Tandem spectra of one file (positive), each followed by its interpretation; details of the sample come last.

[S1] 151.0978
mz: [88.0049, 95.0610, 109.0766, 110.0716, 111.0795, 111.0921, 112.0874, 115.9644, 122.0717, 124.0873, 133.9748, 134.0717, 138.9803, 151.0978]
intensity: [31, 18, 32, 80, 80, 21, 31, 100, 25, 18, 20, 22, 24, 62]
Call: Best ion formula, uncertain: C7H11N4+. (p = 0.59). Elutes at 482 s.
Fragment ions: 151.0978 = C7H11N4+ (precursor); 134.0717 = C7H8N3+ (loss of NH3); 124.0873 = C6H10N3+ (loss of HCN); 122.0717 = C6H8N3+ (loss of CH3N); 112.0874 = C5H10N3+ (loss of C2HN); 111.0921 = C6H11N2+ (loss of CN2); 110.0716 = C5H8N3+ (loss of C2H3N); 109.0766 = C6H9N2+ (loss of CH2N2); 95.0610 = C5H7N2+ (loss of C2H4N2)

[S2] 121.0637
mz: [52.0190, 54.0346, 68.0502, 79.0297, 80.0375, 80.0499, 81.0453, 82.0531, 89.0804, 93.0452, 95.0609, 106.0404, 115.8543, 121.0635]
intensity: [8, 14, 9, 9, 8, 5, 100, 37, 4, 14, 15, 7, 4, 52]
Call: Small ions: 106.0404 C5H4N3+, 93.0452 C5H5N2+, 81.0453 C4H5N2+, 79.0297 C4H3N2+. Elutes at 484 s.

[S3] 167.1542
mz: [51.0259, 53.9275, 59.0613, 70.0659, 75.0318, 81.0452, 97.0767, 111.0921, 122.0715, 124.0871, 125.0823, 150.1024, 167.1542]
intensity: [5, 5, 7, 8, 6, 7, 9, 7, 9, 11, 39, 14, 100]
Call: Precursor loses C4H8 to 111.0921. Small ions: 111.0921 C6H11N2+, 97.0767 C5H9N2+, 81.0452 C4H5N2+. Elutes at 486 s.

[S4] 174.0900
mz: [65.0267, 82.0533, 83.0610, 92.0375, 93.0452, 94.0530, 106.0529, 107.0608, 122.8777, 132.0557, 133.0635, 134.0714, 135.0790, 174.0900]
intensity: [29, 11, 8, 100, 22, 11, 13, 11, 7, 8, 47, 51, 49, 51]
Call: Small ions: 134.0714 C7H8N3+, 132.0557 C7H6N3+, 107.0608 C6H7N2+. Elutes at 488 s.

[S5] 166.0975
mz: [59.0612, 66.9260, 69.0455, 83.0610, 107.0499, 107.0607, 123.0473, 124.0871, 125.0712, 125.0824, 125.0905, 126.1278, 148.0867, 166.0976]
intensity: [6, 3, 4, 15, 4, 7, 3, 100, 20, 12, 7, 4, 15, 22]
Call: Ion C8H12N3O+, likely [M+H]+ of C8H11N3O; structure open. (p = 0.88). Elutes at 491 s.
Candidates for C8H11N3O [M+H]+, with the chance of each: N-(2,5-dimethylpyrimidin-4-yl)acetamide, CC(=O)Nc1nc(C)ncc1C (in silico): 9%; CC(=O)Nc1cnc(C)nc1C (in silico): 4%; CC(=O)Nc1nc(C)cnc1C (in silico): 4%; none of these: 83%
Fragment ions: 166.0976 = C8H12N3O+ (precursor); 148.0867 = C8H10N3+ (loss of H2O); 125.0712 = C6H9N2O+ (loss of C2H3N); 124.0871 = C6H10N3+ (loss of C2H2O); 107.0607 = C6H7N2+ (loss of C2H5NO); 83.0610 = C4H7N2+ (loss of C4H5NO); 59.0612 = C2H7N2+

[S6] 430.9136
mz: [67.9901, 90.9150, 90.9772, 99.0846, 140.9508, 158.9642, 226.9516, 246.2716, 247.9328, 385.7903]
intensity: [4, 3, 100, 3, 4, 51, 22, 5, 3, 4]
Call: Reads as salt cluster ion (C6H6O12Na7+). (p = 0.84). Elutes at 492 s.

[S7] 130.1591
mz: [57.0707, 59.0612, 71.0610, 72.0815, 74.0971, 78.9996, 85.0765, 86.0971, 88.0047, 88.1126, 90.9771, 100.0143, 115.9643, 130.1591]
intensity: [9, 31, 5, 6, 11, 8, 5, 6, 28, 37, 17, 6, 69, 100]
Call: Best ion formula, uncertain: C8H20N+. Elutes at 492 s.

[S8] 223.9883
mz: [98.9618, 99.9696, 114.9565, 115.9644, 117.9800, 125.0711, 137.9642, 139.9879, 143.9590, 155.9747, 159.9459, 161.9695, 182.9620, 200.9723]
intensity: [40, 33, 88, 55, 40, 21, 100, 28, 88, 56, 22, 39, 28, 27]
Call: Reads as inorganic or metal-containing ion. (p = 0.80). Elutes at 495 s.

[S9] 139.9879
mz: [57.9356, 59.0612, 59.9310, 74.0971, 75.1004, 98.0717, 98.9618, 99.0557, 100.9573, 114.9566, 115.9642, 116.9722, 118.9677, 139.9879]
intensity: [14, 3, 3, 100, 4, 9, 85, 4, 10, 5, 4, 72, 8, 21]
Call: Reads as inorganic or metal-containing ion. (p = 0.80). Elutes at 496 s.

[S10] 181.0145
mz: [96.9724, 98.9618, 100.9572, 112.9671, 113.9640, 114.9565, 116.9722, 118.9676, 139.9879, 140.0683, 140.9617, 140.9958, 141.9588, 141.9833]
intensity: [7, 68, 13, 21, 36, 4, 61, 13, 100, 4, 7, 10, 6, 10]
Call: Reads as inorganic or metal-containing ion. (p = 0.80). Elutes at 497 s.

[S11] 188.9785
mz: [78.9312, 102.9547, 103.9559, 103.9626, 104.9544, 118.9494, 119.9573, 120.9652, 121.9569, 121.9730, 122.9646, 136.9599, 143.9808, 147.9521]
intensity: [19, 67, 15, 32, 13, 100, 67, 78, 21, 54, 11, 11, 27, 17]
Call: Reads as inorganic or metal-containing ion. (p = 0.80). Elutes at 498 s.

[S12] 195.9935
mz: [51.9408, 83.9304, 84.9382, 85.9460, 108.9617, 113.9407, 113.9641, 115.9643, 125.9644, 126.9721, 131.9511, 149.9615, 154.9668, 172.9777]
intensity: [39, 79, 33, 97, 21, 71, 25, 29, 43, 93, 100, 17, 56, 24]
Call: Reads as inorganic or metal-containing ion. (p = 0.80). Elutes at 498 s.

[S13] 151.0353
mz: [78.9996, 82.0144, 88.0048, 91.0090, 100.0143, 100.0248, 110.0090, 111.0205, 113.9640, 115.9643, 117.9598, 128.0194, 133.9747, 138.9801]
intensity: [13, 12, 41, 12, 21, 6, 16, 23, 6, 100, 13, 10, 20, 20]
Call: Reads as magnesium adduct ion (MgC5H7N2O2+). A better scan would help confirm this. (p = 0.77). Elutes at 499 s.

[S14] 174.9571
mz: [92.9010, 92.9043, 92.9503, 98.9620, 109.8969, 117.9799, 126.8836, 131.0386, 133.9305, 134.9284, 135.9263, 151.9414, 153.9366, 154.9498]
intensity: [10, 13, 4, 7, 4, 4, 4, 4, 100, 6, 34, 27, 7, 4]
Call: Reads as inorganic or metal-containing ion. (p = 0.80). Elutes at 501 s.

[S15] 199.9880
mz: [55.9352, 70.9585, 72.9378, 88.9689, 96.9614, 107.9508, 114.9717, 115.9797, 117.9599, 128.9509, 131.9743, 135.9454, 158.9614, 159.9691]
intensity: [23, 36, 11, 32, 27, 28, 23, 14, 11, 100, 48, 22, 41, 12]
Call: Reads as inorganic or metal-containing ion. (p = 0.80). Elutes at 502 s.

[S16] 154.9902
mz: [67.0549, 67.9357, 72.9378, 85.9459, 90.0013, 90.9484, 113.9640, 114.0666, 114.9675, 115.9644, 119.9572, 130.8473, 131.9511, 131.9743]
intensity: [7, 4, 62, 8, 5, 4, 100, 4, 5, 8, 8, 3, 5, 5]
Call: Reads as inorganic or metal-containing ion. (p = 0.80). Elutes at 504 s.

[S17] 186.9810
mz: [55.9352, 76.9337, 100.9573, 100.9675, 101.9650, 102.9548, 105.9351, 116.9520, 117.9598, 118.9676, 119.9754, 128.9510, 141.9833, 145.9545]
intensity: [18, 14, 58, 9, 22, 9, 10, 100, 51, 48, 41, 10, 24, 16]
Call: Reads as inorganic or metal-containing ion. (p = 0.80). Elutes at 505 s.

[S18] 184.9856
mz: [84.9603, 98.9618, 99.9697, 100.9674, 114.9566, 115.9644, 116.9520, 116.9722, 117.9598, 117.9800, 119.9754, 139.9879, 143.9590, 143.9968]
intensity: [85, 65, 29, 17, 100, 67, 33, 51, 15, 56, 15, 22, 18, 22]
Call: Reads as inorganic or metal-containing ion. (p = 0.80). Elutes at 506 s.

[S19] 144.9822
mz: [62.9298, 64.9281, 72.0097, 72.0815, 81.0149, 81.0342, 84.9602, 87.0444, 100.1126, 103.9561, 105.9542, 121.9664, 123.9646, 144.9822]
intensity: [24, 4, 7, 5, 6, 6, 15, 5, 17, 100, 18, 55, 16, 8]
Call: Reads as inorganic or metal-containing ion. (p = 0.80). Elutes at 507 s.

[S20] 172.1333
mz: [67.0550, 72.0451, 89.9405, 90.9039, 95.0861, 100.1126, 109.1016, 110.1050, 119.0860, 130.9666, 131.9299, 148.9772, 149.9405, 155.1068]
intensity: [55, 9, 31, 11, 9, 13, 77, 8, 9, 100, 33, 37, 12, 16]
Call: Ion C9H18NO2+, likely [M+NH4]+ of C9H14O2; structure open. Some main peaks are unassigned, so the spectrum may be mixed. Elutes at 508 s.

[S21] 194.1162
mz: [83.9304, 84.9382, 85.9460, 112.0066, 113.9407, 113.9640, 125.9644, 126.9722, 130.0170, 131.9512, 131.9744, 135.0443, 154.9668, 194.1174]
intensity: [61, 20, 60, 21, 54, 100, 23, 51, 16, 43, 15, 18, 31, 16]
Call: Reads as inorganic or metal-containing ion. A better scan would help confirm this. (p = 0.78). Elutes at 509 s.

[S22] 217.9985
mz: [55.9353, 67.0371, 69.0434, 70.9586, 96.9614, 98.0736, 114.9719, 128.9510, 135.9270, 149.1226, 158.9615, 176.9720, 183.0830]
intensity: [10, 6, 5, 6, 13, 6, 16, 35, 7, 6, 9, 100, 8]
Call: Reads as inorganic or metal-containing ion. (p = 0.80). Elutes at 509 s.

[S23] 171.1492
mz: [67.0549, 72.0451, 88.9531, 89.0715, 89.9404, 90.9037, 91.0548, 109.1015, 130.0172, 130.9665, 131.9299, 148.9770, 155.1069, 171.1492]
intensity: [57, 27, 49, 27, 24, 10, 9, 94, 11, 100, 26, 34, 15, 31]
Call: Best ion formula, uncertain: C9H19N2O+. A better scan would help confirm this. Some main peaks are unassigned, so the spectrum may be mixed. Elutes at 510 s.

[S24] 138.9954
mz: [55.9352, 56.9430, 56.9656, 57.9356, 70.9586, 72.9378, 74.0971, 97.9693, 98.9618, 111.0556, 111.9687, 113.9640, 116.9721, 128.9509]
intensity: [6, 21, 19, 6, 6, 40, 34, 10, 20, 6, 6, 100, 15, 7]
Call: Reads as inorganic or metal-containing ion. (p = 0.80). Elutes at 511 s.

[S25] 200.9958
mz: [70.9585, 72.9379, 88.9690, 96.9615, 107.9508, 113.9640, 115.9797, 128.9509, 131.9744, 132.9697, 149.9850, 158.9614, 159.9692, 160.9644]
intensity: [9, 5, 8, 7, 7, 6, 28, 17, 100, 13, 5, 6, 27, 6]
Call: Reads as inorganic or metal-containing ion. (p = 0.80). Elutes at 512 s.

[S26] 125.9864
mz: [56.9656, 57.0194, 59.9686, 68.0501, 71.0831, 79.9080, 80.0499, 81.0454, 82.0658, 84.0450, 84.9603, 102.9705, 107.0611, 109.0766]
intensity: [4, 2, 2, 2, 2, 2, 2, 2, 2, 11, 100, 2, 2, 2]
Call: Reads as calcium adduct ion (CaC3H4NO2+). (p = 0.65). Elutes at 514 s.

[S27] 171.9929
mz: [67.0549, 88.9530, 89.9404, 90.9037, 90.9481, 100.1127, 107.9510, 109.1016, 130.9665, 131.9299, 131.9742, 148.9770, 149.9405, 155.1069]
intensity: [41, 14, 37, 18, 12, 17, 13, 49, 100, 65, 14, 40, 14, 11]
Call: Reads as iron adduct ion (FeC4H8N2O2+). (p = 0.95). Elutes at 518 s.

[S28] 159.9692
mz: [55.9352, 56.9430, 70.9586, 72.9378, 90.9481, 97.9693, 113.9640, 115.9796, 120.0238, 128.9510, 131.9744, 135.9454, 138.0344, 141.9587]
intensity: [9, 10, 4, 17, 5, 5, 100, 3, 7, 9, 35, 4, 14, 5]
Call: Reads as inorganic or metal-containing ion. (p = 0.80). Elutes at 521 s.

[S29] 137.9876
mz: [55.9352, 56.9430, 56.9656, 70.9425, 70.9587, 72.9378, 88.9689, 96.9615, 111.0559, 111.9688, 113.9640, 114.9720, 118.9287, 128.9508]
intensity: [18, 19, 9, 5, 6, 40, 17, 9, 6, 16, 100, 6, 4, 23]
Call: Reads as inorganic or metal-containing ion. (p = 0.80). Elutes at 521 s.

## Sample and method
Sample origin: Homo sapiens
Acquired on: Q Exactive
Study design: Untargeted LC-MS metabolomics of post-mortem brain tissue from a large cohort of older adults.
Material: brain tissue
Data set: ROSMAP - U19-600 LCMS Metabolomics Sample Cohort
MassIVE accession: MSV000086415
